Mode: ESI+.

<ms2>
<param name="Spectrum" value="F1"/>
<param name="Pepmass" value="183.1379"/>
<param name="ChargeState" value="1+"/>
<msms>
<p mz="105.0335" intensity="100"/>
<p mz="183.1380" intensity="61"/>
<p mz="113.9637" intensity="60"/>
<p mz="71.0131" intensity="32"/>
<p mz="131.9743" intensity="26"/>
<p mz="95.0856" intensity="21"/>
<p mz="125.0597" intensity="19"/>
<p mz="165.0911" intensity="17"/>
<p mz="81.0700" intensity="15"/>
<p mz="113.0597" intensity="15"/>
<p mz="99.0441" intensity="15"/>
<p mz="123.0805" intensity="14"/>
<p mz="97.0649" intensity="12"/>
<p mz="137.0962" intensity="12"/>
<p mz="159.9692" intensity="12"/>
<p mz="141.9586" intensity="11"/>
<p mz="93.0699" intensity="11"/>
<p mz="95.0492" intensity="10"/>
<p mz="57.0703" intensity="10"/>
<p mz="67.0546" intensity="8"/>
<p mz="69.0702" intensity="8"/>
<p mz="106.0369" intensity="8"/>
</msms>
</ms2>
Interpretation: Ion C11H19O2+, likely [M+H]+ of C11H18O2; structure open. Retention 4.4 min.

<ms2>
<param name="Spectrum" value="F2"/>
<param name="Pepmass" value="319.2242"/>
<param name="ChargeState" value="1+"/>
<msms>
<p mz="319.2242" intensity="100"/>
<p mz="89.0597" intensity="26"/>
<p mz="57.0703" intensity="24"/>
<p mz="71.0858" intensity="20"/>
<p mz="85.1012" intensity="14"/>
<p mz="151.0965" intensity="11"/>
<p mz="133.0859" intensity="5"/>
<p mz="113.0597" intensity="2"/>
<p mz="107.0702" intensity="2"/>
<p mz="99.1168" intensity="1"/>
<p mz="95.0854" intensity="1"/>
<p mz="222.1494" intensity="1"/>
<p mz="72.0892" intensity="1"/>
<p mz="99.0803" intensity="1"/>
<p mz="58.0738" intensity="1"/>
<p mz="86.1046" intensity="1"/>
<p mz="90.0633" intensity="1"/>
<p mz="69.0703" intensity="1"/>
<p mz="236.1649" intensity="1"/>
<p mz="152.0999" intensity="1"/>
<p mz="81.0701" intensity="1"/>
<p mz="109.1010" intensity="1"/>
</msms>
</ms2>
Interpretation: A weak lead: FA 18:2;O, C18H32O3, [M+Na]+. This ion alone may not settle the call. Retention 4.4 min.
Fragment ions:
- m/z 57.0703 C4H9+
- m/z 71.0858 C5H11+
- m/z 85.1012 C6H13+
- m/z 95.0854 C7H11+
- m/z 99.0803 C6H11O+
- m/z 99.1168 C7H15+
- m/z 107.0702 C4H11O3+
- m/z 113.0597 C6H9O2+
- m/z 319.2242 precursor

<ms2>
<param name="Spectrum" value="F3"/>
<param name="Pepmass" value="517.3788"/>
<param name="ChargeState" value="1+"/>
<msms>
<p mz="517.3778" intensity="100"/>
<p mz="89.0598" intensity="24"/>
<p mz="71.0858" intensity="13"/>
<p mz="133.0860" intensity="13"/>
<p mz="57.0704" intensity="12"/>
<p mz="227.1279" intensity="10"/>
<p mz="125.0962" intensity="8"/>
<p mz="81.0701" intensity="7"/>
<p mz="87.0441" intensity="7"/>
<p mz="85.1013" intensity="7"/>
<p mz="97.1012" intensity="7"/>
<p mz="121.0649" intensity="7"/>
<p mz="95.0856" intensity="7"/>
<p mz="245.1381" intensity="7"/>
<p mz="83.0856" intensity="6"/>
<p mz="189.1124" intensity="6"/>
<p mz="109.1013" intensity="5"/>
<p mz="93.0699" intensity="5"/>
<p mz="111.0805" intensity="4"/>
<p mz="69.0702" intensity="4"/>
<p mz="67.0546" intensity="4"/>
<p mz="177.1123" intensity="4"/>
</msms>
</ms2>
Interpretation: Small ions: 109.1013 C8H13+, 97.1012 C7H13+, 95.0856 C7H11+, 93.0699 C7H9+, 89.0598 C4H9O2+, 87.0441 C4H7O2+, 85.1013 C6H13+, 83.0856 C6H11+, 81.0701 C6H9+, 71.0858 C5H11+, 69.0702 C5H9+, 67.0546 C5H7+, 57.0704 C4H9+. Commonly read as 89.0598 (polyethylene glycol unit), though other structures fit. Retention 4.4 min.

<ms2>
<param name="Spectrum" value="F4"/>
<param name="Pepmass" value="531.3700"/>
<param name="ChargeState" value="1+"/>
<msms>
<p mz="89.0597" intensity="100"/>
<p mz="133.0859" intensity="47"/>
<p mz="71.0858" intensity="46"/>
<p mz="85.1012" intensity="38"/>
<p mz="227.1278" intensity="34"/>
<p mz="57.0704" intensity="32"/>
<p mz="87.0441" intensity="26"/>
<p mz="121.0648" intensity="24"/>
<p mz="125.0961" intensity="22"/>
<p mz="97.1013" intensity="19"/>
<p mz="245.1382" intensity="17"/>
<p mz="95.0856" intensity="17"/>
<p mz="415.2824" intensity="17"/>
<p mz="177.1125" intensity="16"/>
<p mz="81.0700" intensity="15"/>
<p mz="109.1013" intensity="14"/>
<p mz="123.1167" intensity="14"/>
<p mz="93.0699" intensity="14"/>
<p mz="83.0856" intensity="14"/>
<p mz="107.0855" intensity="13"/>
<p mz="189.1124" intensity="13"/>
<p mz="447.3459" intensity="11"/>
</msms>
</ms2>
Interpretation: Small ions: 123.1167 C9H15+, 109.1013 C8H13+, 107.0855 C8H11+, 97.1013 C7H13+, 95.0856 C7H11+, 93.0699 C7H9+, 89.0597 C4H9O2+, 87.0441 C4H7O2+, 85.1012 C6H13+, 83.0856 C6H11+, 81.0700 C6H9+, 71.0858 C5H11+, 57.0704 C4H9+. Commonly read as 89.0597 (polyethylene glycol unit), though other structures fit. Retention 4.5 min.

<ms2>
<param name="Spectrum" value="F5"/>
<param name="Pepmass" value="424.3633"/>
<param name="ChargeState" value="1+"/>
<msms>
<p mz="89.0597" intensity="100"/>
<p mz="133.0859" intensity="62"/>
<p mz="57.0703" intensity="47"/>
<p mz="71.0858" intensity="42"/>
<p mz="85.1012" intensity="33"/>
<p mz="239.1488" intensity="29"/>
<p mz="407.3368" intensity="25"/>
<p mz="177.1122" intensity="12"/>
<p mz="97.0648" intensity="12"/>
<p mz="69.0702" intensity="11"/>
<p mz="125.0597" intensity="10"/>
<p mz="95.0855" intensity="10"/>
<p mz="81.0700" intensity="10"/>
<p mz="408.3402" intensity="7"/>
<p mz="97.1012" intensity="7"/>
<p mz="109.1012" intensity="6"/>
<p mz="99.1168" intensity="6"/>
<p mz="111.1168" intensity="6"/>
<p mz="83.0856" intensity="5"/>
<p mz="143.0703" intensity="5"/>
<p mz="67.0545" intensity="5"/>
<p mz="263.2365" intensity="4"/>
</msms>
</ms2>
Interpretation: [M+NH4]+ of C22H46O6; a weak lead is Laureth-5, CCCCCCCCCCCCOCCOCCOCCOCCOCCO or something close to it. Class: Organooxygen compounds. Retention 4.4 min.
Candidates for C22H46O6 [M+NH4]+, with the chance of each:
- Laureth-5, CCCCCCCCCCCCOCCOCCOCCOCCOCCO (0.67)
- CCCCCC(C)CCCCCOCCOCCOCCOCCOCCO (0.07)
- CCCCCCCCC(C)CCOCCOCCOCCOCCOCCO (0.06)
- CCCCCCC(C)CCCCOCCOCCOCCOCCOCCO (0.03)
- none of these (0.17)
Fragment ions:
- m/z 57.0703 C4H9+
- m/z 67.0545 C5H7+
- m/z 69.0702 C5H9+
- m/z 71.0858 C5H11+
- m/z 81.0700 C6H9+
- m/z 83.0856 C6H11+
- m/z 85.1012 C6H13+
- m/z 95.0855 C7H11+
- m/z 97.0648 C6H9O+
- m/z 97.1012 C7H13+
- m/z 99.1168 C7H15+
- m/z 109.1012 C8H13+
- m/z 111.1168 C8H15+
- m/z 125.0597 C7H9O2+
- m/z 143.0703 C7H11O3+
- m/z 239.1488 C10H23O6+ (C12H27N lost)
- m/z 407.3368 C22H47O6+ (NH3 lost)

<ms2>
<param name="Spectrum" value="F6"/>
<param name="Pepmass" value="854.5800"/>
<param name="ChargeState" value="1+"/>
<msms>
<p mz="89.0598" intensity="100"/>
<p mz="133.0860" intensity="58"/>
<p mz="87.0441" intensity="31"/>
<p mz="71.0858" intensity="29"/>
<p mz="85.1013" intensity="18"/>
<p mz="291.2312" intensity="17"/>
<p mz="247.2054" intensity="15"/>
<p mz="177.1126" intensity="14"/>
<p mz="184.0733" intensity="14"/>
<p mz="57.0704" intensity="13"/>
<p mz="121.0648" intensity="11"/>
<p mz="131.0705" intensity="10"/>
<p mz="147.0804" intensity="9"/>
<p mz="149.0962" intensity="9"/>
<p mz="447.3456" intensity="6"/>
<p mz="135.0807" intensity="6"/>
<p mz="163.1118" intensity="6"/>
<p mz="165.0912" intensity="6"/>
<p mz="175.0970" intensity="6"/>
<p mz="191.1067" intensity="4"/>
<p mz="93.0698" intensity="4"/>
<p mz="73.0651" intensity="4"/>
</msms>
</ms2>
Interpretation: [M+NH4]+ of C43H80O15; a weak lead is CCCCCCCCCc1ccc(OCCOCCOCCOCCOCCOCCOCCOCCOCCOCCOCCOCCOCCOCCO)cc1 or something close to it. Class: Phenol ethers. Retention 4.4 min.
Candidates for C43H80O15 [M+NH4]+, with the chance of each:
- CCCCCCCCCc1ccc(OCCOCCOCCOCCOCCOCCOCCOCCOCCOCCOCCOCCOCCOCCO)cc1 (0.33)
- CCC(C)CCC(CC)c1ccc(OCCOCCOCCOCCOCCOCCOCCOCCOCCOCCOCCOCCOCCOCCO)cc1 (0.06)
- CCCCCCC(C)(C)c1ccc(OCCOCCOCCOCCOCCOCCOCCOCCOCCOCCOCCOCCOCCOCCO)cc1 (0.04)
- none of these (0.57)
Fragment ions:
- m/z 57.0704 C4H9+
- m/z 71.0858 C5H11+
- m/z 85.1013 C6H13+
- m/z 87.0441 C4H7O2+
- m/z 89.0598 C4H9O2+
- m/z 121.0648 C8H9O+
- m/z 131.0705 C6H11O3+
- m/z 147.0804 C10H11O+
- m/z 149.0962 C10H13O+
- m/z 163.1118 C11H15O+
- m/z 165.0912 C10H13O2+
- m/z 175.0970 C8H15O4+
- m/z 177.1126 C8H17O4+
- m/z 184.0733 C9H12O4+•
- m/z 191.1067 C12H15O2+
- m/z 247.2054 C17H27O+
- m/z 291.2312 C19H31O2+
- m/z 447.3456 C28H47O4+

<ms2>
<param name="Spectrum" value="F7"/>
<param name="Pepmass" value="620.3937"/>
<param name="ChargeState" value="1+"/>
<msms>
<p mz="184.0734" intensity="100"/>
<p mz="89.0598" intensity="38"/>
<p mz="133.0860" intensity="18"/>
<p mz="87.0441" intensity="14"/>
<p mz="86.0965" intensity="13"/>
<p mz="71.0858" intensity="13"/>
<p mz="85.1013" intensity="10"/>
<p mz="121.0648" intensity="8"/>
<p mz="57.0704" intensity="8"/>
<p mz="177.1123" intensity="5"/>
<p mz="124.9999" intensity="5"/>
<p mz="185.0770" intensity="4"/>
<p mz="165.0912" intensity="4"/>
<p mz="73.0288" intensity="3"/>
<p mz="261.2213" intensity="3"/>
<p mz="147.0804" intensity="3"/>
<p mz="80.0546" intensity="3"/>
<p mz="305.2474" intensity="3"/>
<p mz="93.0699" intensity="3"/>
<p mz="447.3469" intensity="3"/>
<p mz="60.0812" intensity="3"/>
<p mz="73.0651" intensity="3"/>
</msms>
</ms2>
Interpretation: Best ion formula, uncertain: C31H59NO9P+. Retention 4.4 min.
Fragment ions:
- m/z 57.0704 C4H9+
- m/z 71.0858 C5H11+
- m/z 85.1013 C6H13+
- m/z 86.0965 C5H12N+
- m/z 87.0441 C4H7O2+
- m/z 121.0648 C8H9O+
- m/z 124.9999 C2H6O4P+
- m/z 165.0912 C10H13O2+
- m/z 184.0734 C5H15NO4P+

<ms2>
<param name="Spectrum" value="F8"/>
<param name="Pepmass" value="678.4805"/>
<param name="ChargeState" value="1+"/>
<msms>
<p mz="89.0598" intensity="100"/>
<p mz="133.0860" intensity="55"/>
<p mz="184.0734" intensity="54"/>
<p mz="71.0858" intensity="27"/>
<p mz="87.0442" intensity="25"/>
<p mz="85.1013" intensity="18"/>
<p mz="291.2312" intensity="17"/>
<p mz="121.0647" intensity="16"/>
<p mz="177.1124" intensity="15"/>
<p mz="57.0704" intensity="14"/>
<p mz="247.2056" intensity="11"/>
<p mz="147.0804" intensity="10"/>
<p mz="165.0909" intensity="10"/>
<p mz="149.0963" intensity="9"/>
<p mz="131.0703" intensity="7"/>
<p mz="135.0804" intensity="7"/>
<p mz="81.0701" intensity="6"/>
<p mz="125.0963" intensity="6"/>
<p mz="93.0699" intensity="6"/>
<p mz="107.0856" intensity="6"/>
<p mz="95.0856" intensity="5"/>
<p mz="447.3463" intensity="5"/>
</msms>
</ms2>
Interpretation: Small ions: 107.0856 C8H11+, 95.0856 C7H11+, 93.0699 C7H9+, 89.0598 C4H9O2+, 87.0442 C4H7O2+, 85.1013 C6H13+, 81.0701 C6H9+, 71.0858 C5H11+, 57.0704 C4H9+. Commonly read as 89.0598 (polyethylene glycol unit), though other structures fit. Retention 4.4 min.

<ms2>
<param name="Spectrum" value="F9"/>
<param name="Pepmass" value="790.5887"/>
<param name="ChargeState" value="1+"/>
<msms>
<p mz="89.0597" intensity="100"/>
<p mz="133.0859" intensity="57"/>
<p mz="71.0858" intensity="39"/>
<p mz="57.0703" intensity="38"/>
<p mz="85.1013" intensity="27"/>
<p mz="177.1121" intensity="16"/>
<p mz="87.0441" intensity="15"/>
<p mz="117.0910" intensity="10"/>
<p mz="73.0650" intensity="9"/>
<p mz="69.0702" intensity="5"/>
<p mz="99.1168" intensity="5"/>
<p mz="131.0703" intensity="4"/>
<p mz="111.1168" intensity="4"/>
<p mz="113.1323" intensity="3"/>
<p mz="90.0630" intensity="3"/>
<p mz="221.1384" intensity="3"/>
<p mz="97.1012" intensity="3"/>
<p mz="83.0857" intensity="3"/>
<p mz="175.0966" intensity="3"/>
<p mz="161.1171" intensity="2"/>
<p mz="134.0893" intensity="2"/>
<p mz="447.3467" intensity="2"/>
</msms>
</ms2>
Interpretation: Ion C39H84NO14+, likely [M+NH4]+ of C39H80O14; structure open. Class: Organooxygen compounds. Retention 4.5 min.
Candidates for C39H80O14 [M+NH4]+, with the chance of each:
- CCCCCCCCCCCCCOCCOCCOCCOCCOCCOCCOCCOCCOCCOCCOCCOCCOCCO (0.26)
- CC(C)CCCCCCCCCCOCCOCCOCCOCCOCCOCCOCCOCCOCCOCCOCCOCCOCCO (0.05)
- none of these (0.69)
Fragment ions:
- m/z 57.0703 C4H9+
- m/z 69.0702 C5H9+
- m/z 71.0858 C5H11+
- m/z 73.0650 C4H9O+
- m/z 85.1013 C6H13+
- m/z 87.0441 C4H7O2+
- m/z 89.0597 C4H9O2+
- m/z 99.1168 C7H15+
- m/z 111.1168 C8H15+
- m/z 117.0910 C6H13O2+
- m/z 131.0703 C6H11O3+
- m/z 177.1121 C8H17O4+

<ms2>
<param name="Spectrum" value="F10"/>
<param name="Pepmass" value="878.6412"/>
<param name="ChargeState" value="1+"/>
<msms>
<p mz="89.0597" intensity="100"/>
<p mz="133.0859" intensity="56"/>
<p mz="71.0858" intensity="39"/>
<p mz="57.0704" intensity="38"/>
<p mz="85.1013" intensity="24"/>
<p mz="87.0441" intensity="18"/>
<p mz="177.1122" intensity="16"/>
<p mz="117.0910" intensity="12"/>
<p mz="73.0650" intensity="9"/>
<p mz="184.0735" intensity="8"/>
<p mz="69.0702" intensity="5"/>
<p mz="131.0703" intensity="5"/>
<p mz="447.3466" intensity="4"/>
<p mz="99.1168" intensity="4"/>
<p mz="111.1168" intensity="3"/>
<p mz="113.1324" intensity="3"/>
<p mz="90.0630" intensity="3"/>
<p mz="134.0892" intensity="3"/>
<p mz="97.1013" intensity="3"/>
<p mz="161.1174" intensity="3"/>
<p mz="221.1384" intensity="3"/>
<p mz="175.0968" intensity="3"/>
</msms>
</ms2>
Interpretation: [M+NH4]+ of C43H88O16; a weak lead is CCCCCCCCCCCCCOCCOCCOCCOCCOCCOCCOCCOCCOCCOCCOCCOCCOCCOCCOCCO or something close to it. Class: Organooxygen compounds. Retention 4.5 min.
Candidates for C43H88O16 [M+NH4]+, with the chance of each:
- CCCCCCCCCCCCCOCCOCCOCCOCCOCCOCCOCCOCCOCCOCCOCCOCCOCCOCCOCCO (0.28)
- CC(C)CCCCCCCCCCOCCOCCOCCOCCOCCOCCOCCOCCOCCOCCOCCOCCOCCOCCOCCO (0.07)
- none of these (0.65)
Fragment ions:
- m/z 57.0704 C4H9+
- m/z 69.0702 C5H9+
- m/z 71.0858 C5H11+
- m/z 73.0650 C4H9O+
- m/z 85.1013 C6H13+
- m/z 87.0441 C4H7O2+
- m/z 89.0597 C4H9O2+
- m/z 117.0910 C6H13O2+
- m/z 131.0703 C6H11O3+
- m/z 177.1122 C8H17O4+
- m/z 447.3466 C28H47O4+

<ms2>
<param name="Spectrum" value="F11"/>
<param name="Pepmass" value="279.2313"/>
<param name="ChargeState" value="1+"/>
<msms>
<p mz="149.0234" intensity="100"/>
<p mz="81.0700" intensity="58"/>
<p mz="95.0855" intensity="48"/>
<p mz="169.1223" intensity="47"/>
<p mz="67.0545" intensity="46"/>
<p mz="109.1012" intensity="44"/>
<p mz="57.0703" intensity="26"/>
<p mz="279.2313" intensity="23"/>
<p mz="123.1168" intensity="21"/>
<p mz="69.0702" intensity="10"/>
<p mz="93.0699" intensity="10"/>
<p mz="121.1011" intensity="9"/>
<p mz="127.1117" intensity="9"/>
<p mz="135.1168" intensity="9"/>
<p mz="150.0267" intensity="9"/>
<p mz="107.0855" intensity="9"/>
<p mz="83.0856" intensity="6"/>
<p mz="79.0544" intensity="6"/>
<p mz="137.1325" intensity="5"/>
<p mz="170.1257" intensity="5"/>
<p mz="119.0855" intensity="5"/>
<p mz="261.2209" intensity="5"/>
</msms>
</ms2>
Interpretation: The ion is C18H31O2+. Class: Fatty Acyls. Retention 4.4 min.
Fragment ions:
- m/z 57.0703 C4H9+
- m/z 67.0545 C5H7+
- m/z 69.0702 C5H9+
- m/z 79.0544 C6H7+
- m/z 81.0700 C6H9+ (C12H22O2 lost)
- m/z 83.0856 C6H11+ (C12H20O2 lost)
- m/z 93.0699 C7H9+ (C11H22O2 lost)
- m/z 95.0855 C7H11+ (C11H20O2 lost)
- m/z 107.0855 C8H11+ (C10H20O2 lost)
- m/z 109.1012 C8H13+ (C10H18O2 lost)
- m/z 119.0855 C9H11+ (C9H20O2 lost)
- m/z 123.1168 C9H15+ (C9H16O2 lost)
- m/z 127.1117 C8H15O+ (C10H16O lost)
- m/z 135.1168 C10H15+ (C8H16O2 lost)
- m/z 137.1325 C10H17+ (C8H14O2 lost)
- m/z 169.1223 C10H17O2+ (C8H14 lost)
- m/z 261.2209 C18H29O+ (H2O lost)
- m/z 279.2313 precursor

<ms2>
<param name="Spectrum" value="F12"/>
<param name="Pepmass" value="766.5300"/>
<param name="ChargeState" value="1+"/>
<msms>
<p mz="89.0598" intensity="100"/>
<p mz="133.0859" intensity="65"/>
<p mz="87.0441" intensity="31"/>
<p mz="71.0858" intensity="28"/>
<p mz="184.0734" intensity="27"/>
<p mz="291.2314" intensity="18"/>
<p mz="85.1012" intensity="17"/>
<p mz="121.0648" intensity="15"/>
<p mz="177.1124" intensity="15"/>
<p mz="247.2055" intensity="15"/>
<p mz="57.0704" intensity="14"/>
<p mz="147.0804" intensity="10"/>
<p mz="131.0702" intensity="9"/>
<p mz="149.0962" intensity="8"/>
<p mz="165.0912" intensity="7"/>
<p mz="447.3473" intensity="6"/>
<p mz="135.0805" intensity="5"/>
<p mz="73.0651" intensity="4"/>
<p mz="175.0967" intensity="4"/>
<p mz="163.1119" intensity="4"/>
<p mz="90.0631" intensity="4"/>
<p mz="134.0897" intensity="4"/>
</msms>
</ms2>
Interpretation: [M+NH4]+ of C39H72O13; a weak lead is CCCCCCCCCc1ccc(OCCOCCOCCOCCOCCOCCOCCOCCOCCOCCOCCOCCO)cc1 or something close to it. Retention 4.4 min.
Candidates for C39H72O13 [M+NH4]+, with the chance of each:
- CCCCCCCCCc1ccc(OCCOCCOCCOCCOCCOCCOCCOCCOCCOCCOCCOCCO)cc1 (0.22)
- CCCCCCC(C)(C)c1ccc(OCCOCCOCCOCCOCCOCCOCCOCCOCCOCCOCCOCCO)cc1 (0.03)
- none of these (0.75)
Fragment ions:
- m/z 57.0704 C4H9+
- m/z 71.0858 C5H11+
- m/z 73.0651 C4H9O+
- m/z 85.1012 C6H13+
- m/z 87.0441 C4H7O2+
- m/z 89.0598 C4H9O2+
- m/z 121.0648 C8H9O+
- m/z 131.0702 C6H11O3+
- m/z 147.0804 C10H11O+
- m/z 149.0962 C10H13O+
- m/z 163.1119 C11H15O+
- m/z 165.0912 C10H13O2+
- m/z 175.0967 C8H15O4+
- m/z 177.1124 C8H17O4+
- m/z 184.0734 C9H12O4+•
- m/z 247.2055 C17H27O+
- m/z 291.2314 C19H31O2+

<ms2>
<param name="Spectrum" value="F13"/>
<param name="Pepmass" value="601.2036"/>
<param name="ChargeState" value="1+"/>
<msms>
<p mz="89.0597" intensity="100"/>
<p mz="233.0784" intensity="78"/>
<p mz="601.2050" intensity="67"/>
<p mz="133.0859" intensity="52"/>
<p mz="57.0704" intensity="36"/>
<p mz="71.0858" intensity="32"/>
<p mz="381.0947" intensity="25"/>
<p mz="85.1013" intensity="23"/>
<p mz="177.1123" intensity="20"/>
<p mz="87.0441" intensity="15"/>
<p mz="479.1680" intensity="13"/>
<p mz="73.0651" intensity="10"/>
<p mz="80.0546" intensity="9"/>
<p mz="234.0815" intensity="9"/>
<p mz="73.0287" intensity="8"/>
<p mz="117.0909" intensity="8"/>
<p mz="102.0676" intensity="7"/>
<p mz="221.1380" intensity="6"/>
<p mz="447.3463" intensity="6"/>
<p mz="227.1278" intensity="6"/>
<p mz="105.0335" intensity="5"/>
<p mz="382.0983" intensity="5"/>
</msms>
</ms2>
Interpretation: Ion C32H34NaO10+, likely [M+Na]+ of C32H34O10; structure open. This ion alone may not settle the call. Retention 4.5 min.
Fragment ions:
- m/z 57.0704 C4H9+
- m/z 71.0858 C5H11+
- m/z 73.0287 C3H5O2+
- m/z 73.0651 C4H9O+
- m/z 85.1013 C6H13+
- m/z 87.0441 C4H7O2+
- m/z 89.0597 C4H9O2+
- m/z 105.0335 C7H5O+
- m/z 117.0909 C6H13O2+
- m/z 177.1123 C8H17O4+
- m/z 221.1380 C10H21O5+
- m/z 227.1278 C12H19O4+
- m/z 233.0784 C11H14NaO4+
- m/z 601.2050 precursor

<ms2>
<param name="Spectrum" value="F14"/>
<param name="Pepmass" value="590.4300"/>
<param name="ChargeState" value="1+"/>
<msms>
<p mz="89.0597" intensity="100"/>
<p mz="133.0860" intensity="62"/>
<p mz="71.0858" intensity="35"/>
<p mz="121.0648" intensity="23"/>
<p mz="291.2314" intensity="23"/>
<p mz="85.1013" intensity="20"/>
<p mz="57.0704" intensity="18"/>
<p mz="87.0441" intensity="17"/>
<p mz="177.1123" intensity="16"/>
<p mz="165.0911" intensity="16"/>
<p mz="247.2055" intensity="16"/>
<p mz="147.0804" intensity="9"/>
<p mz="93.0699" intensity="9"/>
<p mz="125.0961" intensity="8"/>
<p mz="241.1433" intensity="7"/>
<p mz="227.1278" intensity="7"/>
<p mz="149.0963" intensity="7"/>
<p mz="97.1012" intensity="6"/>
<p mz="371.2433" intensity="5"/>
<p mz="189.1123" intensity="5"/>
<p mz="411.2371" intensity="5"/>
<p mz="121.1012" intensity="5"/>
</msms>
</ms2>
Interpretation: Ion C31H60NO9+, likely [M+NH4]+ of C31H56O9; structure open. Retention 4.4 min.
Candidates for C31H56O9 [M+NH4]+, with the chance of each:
- CCCCCCCCCc1ccc(OCCOCCOCCOCCOCCOCCOCCOCCO)cc1 (0.22)
- CCCCCCC(C)(C)c1ccc(OCCOCCOCCOCCOCCOCCOCCOCCO)cc1 (0.05)
- none of these (0.73)
Fragment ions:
- m/z 57.0704 C4H9+
- m/z 71.0858 C5H11+
- m/z 85.1013 C6H13+
- m/z 87.0441 C4H7O2+
- m/z 93.0699 C7H9+
- m/z 97.1012 C7H13+
- m/z 121.0648 C8H9O+
- m/z 147.0804 C10H11O+
- m/z 149.0963 C10H13O+
- m/z 165.0911 C10H13O2+
- m/z 189.1123 C9H17O4+
- m/z 227.1278 C12H19O4+
- m/z 241.1433 C13H21O4+
- m/z 247.2055 C17H27O+
- m/z 291.2314 C19H31O2+
- m/z 371.2433 C20H35O6+

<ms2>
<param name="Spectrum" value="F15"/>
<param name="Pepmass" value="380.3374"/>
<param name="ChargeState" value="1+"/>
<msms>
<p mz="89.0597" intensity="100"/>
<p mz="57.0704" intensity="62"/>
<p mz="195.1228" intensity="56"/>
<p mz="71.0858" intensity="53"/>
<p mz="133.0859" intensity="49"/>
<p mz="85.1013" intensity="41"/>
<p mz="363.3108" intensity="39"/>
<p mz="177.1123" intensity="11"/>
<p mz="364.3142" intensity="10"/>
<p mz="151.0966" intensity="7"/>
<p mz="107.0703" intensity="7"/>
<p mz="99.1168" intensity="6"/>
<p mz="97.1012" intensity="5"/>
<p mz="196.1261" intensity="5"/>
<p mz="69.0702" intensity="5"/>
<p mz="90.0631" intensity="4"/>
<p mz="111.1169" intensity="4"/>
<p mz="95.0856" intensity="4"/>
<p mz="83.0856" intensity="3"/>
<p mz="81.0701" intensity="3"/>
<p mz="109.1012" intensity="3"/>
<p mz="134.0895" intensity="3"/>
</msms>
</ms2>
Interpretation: [M+NH4]+ of C20H42O5; probably 3,6,9,12-Tetraoxatetracosan-1-ol, CCCCCCCCCCCCOCCOCCOCCOCCO or a near isomer. Class: Organooxygen compounds. Retention 4.4 min.
Candidates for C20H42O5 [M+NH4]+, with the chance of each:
- 3,6,9,12-Tetraoxatetracosan-1-ol, CCCCCCCCCCCCOCCOCCOCCOCCO (0.78)
- 2-[2-[2-[2-(5-methylundecoxy)ethoxy]ethoxy]ethoxy]ethanol, CCCCCCC(C)CCCCOCCOCCOCCOCCO (0.05)
- none of these (0.17)
Fragment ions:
- m/z 57.0704 C4H9+
- m/z 69.0702 C5H9+
- m/z 71.0858 C5H11+
- m/z 85.1013 C6H13+
- m/z 97.1012 C7H13+
- m/z 99.1168 C7H15+
- m/z 107.0703 C4H11O3+
- m/z 151.0966 C6H15O4+
- m/z 195.1228 C8H19O5+ (C12H27N lost)
- m/z 363.3108 C20H43O5+ (NH3 lost)

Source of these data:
Organism or sample type: Homo sapiens
Acquired on: Q Exactive
Study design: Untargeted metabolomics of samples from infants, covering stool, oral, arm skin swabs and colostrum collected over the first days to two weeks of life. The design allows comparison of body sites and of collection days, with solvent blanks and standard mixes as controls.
Run details: time: day 2; method: C18 reverse phase, positive ESI, Q Exactive; material: oral cavity swab; extract: ethanol-water (9:1)
Repository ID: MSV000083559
